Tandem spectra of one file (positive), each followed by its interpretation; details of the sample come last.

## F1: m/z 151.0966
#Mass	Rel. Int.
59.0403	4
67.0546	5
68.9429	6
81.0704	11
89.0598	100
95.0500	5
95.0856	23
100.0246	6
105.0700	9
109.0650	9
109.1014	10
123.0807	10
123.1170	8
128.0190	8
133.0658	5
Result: [M+H]+ of C6H14O4, probably Triethylene glycol, OCCOCCOCCO. Likely class: Organooxygen compounds. Estimated probability 0.77. Observed at 6.0 min.
Chance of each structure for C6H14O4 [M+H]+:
  Triethylene glycol, OCCOCCOCCO: 0.77
  none of these: 0.23
Peaks:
  89.0598 C4H9O2+ from *CCOCCO
  67.0546 C5H7+ (CH8O4 lost)

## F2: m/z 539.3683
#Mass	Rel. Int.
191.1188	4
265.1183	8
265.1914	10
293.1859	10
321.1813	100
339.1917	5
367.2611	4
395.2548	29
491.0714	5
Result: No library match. Tentative formulas, best first: C29H51N2O7+, score 0.10. Observed at 6.1 min.

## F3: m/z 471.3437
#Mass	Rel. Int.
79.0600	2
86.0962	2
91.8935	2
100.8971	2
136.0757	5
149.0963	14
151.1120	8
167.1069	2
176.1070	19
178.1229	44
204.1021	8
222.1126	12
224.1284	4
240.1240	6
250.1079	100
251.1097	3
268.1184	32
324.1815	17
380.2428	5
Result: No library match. Tentative formulas, best first: C25H47N2O6+, score 0.42. Small ions: 151.1120 C10H15O+, 149.0963 C10H13O+. Observed at 6.1 min.

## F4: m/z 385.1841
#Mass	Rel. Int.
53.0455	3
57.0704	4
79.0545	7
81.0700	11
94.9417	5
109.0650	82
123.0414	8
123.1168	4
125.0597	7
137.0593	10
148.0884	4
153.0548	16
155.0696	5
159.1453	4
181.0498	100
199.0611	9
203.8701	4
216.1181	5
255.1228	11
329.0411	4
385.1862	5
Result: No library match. Tentative formulas, best first: C17H30NaO8+, score 0.25. Small ions: 153.0548 C8H9O3+, 125.0597 C7H9O2+, 109.0650 C7H9O+, 81.0700 C6H9+, 79.0545 C6H7+. Observed at 6.2 min.

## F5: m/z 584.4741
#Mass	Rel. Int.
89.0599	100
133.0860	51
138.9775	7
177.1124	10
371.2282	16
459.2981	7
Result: Tentatively CCCCCCCCCCCCCCOCCOCCOCCOCCOCCOCCOCCOCCO or a related isomer (C30H62O9, [M+NH4]+). Likely class: Organooxygen compounds. Estimated probability 0.60. Observed at 6.3 min.
Chance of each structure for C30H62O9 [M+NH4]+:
  CCCCCCCCCCCCCCOCCOCCOCCOCCOCCOCCOCCOCCO: 0.60
  none of these: 0.40
Peaks:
  371.2282 C16H35O9+
  177.1124 C8H17O4+
  133.0860 C6H13O3+
  89.0599 C4H9O2+

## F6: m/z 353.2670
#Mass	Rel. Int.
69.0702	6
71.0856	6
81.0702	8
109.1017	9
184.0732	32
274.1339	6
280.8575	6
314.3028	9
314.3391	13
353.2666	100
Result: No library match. Formula: undetermined. Small ions: 109.1017 C8H13+, 81.0702 C6H9+, 71.0856 C5H11+, 69.0702 C5H9+. Observed at 6.3 min.

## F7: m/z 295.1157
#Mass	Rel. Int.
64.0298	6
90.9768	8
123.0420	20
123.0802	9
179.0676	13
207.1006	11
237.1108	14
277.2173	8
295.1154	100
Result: Tentative composition C13H20NaO6+. A better scan would help confirm this. Estimated probability 0.71. Observed at 6.3 min.
Peaks:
  295.1154 C13H20NaO6+ (precursor)
  237.1108 C11H18NaO4+ (C2H2O2 lost)
  179.0676 C8H12NaO3+
  123.0802 C8H11O+
  123.0420 C5H8NaO2+

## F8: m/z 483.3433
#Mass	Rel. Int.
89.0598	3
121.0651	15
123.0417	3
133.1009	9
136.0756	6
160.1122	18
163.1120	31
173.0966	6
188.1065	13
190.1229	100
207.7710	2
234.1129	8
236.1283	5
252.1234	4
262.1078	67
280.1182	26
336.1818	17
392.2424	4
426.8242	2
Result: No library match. Tentative formulas, best first: C26H47N2O6+, score 0.45. Small ions: 163.1120 C11H15O+, 160.1122 C11H14N+, 136.0756 C8H10NO+, 133.1009 C10H13+, 121.0651 C8H9O+. Observed at 6.3 min.

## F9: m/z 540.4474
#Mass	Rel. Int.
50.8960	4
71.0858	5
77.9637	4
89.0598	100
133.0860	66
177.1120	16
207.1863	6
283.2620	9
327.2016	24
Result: Tentatively CCCCCCCCCCCCCCOCCOCCOCCOCCOCCOCCOCCO or a related isomer (C28H58O8, [M+NH4]+). Estimated probability 0.60. Observed at 6.3 min.
Chance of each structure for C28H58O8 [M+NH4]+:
  CCCCCCCCCCCCCCOCCOCCOCCOCCOCCOCCOCCO: 0.60
  none of these: 0.40
Peaks:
  327.2016 C14H31O8+
  71.0858 C5H11+

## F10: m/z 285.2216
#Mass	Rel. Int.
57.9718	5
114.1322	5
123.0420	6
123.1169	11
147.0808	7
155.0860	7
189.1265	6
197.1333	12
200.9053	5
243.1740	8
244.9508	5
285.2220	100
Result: [M+H]+ of C20H28O; best candidate, uncertain: 7-Dehydroabietanone, CC(C)c1ccc2c(c1)C(=O)CC1C(C)(C)CCCC21C. Estimated probability 0.63. Observed at 6.3 min.
Chance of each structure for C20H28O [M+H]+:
  7-Dehydroabietanone, CC(C)c1ccc2c(c1)C(=O)CC1C(C)(C)CCCC21C: 0.63
  none of these: 0.37
Peaks:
  285.2220 C20H29O+ (precursor)
  243.1740 C17H23O+ (C3H6 lost)
  197.1333 C15H17+ (C5H12O lost)
  155.0860 C12H11+
  147.0808 C10H11O+
  123.1169 C9H15+

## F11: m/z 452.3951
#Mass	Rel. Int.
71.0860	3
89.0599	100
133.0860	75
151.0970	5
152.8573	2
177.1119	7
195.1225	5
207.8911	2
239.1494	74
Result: Likely CCCCCCCCCCCCCCOCCOCCOCCOCCOCCO or a close isomer (C24H50O6, [M+NH4]+). Likely class: Organooxygen compounds. Estimated probability 0.75. Observed at 6.3 min.
Chance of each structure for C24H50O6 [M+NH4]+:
  CCCCCCCCCCCCCCOCCOCCOCCOCCOCCO: 0.75
  none of these: 0.25
Peaks:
  239.1494 C10H23O6+
  195.1225 C8H19O5+
  151.0970 C6H15O4+

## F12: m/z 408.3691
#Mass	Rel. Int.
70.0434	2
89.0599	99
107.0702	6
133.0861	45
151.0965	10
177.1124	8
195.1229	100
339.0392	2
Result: Tentatively 2-[2-[2-(2-tetradecoxyethoxy)ethoxy]ethoxy]ethanol, CCCCCCCCCCCCCCOCCOCCOCCOCCO or a related isomer (C22H46O5, [M+NH4]+). Estimated probability 0.65. Observed at 6.3 min.
Chance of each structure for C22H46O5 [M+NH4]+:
  2-[2-[2-(2-tetradecoxyethoxy)ethoxy]ethoxy]ethanol, CCCCCCCCCCCCCCOCCOCCOCCOCCO: 0.65
  none of these: 0.35
Peaks:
  195.1229 C8H19O5+
  151.0965 C6H15O4+
  107.0702 C4H11O3+

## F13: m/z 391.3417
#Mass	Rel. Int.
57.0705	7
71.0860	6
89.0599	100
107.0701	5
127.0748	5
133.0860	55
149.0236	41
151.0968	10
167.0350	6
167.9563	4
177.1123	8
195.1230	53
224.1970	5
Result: Likely 2-[2-[2-(2-tetradecoxyethoxy)ethoxy]ethoxy]ethanol, CCCCCCCCCCCCCCOCCOCCOCCOCCO or a close isomer (C22H46O5, [M+H]+). Estimated probability 0.71. Observed at 6.3 min.
Chance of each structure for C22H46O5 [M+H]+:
  2-[2-[2-(2-tetradecoxyethoxy)ethoxy]ethoxy]ethanol, CCCCCCCCCCCCCCOCCOCCOCCOCCO: 0.71
  none of these: 0.29
Peaks:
  195.1230 C8H19O5+
  151.0968 C6H15O4+
  127.0748 C7H11O2+
  107.0701 C4H11O3+
  71.0860 C5H11+
  57.0705 C4H9+

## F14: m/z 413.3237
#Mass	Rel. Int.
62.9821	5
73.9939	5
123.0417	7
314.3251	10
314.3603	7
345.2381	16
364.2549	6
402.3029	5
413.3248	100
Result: The ion is C22H46NaO5+. Another ion of the same compound would help confirm this. Observed at 6.3 min.

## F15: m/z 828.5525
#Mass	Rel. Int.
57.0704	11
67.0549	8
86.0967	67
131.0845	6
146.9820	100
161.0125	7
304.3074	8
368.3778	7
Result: Probably PC 38:6, C46H80NO8P, as [M+Na]+. Estimated probability 0.85. Observed at 6.3 min.
Peaks:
  146.9820 C2H5NaO4P+
  86.0967 C5H12N+
  67.0549 C5H7+
  57.0704 C4H9+

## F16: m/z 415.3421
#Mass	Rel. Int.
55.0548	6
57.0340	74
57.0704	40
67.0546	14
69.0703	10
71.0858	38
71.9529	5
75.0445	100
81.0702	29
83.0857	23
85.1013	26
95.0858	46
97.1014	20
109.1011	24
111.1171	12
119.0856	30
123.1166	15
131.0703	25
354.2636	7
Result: C24H47O5+; most likely C24H46O5 as [M+H]+. No structure assigned. Estimated probability 0.81. Observed at 6.5 min.
Chance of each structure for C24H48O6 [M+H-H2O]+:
  3-(2,3-Dihydroxypropoxy)-2-hydroxypropyl stearate, CCCCCCCCCCCCCCCCCC(=O)OCC(O)COCC(O)CO: 0.11
  [2-(2,3-dihydroxypropoxy)-3-hydroxypropyl] octadecanoate, CCCCCCCCCCCCCCCCCC(=O)OCC(CO)OCC(O)CO: 0.03
  none of these: 0.86
Peaks:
  131.0703 C6H11O3+
  123.1166 C9H15+
  119.0856 C9H11+
  111.1171 C8H15+
  109.1011 C8H13+
  97.1014 C7H13+
  95.0858 C7H11+
  85.1013 C6H13+
  83.0857 C6H11+
  81.0702 C6H9+
  75.0445 C3H7O2+
  71.0858 C5H11+
  69.0703 C5H9+
  67.0546 C5H7+
  57.0704 C4H9+
  57.0340 C3H5O+
  55.0548 C4H7+

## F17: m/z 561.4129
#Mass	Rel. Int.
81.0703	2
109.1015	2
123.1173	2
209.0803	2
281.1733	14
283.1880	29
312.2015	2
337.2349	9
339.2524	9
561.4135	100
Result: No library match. Formula: undetermined. Small ions: 123.1173 C9H15+, 109.1015 C8H13+, 81.0703 C6H9+. Observed at 6.6 min.

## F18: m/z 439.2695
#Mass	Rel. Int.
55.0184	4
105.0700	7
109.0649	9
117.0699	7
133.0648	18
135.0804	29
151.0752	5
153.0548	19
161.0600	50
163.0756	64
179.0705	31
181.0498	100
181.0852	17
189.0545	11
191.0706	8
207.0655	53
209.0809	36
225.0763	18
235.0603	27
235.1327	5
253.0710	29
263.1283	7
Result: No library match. Tentative formulas, best first: C24H39O7+, score 0.87. The first would be C24H38O7 as [M+H]+. Assuming C24H39O7+: fragments: 263.1283 C15H19O4+, 253.0710 C12H13O6+, 235.1327 C14H19O3+, 235.0603 C12H11O5+, 225.0763 C11H13O5+, 209.0809 C11H13O4+, 207.0655 C11H11O4+, 191.0706 C11H11O3+, 189.0545 C11H9O3+, 181.0852 C10H13O3+, 181.0498 C9H9O4+, 179.0705 C10H11O3+, 163.0756 C10H11O2+, 161.0600 C10H9O2+, 153.0548 C8H9O3+, 151.0752 C9H11O2+, 135.0804 C9H11O+, 133.0648 C9H9O+, 117.0699 C9H9+, 109.0649 C7H9O+, 105.0700 C8H9+. Observed at 6.7 min.

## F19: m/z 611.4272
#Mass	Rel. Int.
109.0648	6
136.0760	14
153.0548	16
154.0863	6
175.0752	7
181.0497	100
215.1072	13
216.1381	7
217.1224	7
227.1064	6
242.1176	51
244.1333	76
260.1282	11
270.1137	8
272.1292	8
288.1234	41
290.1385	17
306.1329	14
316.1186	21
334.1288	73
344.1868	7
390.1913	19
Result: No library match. Formula: undetermined. Small ions: 154.0863 C8H12NO2+, 153.0548 C8H9O3+, 136.0760 C8H10NO+, 109.0648 C7H9O+. Observed at 6.7 min.

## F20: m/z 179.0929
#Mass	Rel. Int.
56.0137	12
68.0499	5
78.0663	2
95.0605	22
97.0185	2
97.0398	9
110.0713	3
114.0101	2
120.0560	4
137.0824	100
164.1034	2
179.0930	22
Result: C8H11N4O+; most likely C8H10N4O as [M+H]+. No structure assigned. Estimated probability 0.89. Observed at 7.6 min.
Peaks:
  179.0930 C8H11N4O+ (precursor)
  137.0824 C6H9N4+ (C2H2O lost)
  97.0398 C4H5N2O+ (C4H6N2 lost)
  95.0605 C5H7N2+ (C3H4N2O lost)
  68.0499 C4H6N+
  56.0137 C2H2NO+

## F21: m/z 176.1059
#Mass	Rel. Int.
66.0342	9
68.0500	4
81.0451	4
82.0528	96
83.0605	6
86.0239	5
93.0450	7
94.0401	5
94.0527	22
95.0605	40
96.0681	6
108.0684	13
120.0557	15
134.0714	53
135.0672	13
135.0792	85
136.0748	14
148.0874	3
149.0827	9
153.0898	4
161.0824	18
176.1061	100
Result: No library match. Formula: undetermined. Small ions: 161.0824 C8H9N4+, 149.0827 C7H9N4+, 135.0672 C6H7N4+, 134.0714 C7H8N3+, 120.0557 C6H6N3+, 66.0342 C4H4N+. Observed at 10.0 min.

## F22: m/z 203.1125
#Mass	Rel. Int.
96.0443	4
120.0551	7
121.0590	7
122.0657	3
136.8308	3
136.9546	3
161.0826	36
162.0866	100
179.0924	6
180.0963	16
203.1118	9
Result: The ion is C10H12N5+. What was isolated is the M+1 isotope of that ion. Observed at 10.2 min.

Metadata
Sample origin: Homo sapiens
MS platform: Q Exactive
Clinical group: osteoarthritis
Material: plasma
Title: 05122022 Osteoarthritis plasma
MassIVE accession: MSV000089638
